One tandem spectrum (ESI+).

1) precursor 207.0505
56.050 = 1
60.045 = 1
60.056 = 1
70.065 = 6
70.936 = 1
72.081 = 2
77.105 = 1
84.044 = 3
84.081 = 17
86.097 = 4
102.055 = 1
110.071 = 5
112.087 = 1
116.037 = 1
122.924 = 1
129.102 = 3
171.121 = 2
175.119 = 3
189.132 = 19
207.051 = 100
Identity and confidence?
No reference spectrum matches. No confident formula. Fragments with one fitting formula: 110.071 C5H8N3+, 102.055 C4H8NO2+, 84.044 C4H6NO+, 60.045 C2H6NO+, 56.050 C3H6N+. Commonly read as 110.071 (histidine immonium), 84.044 (glutamate or glutamine fragment), though other structures fit. Retention time: 0.3 min.

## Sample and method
Source given for the study: environmental samples
MS platform: Q Exactive
Method: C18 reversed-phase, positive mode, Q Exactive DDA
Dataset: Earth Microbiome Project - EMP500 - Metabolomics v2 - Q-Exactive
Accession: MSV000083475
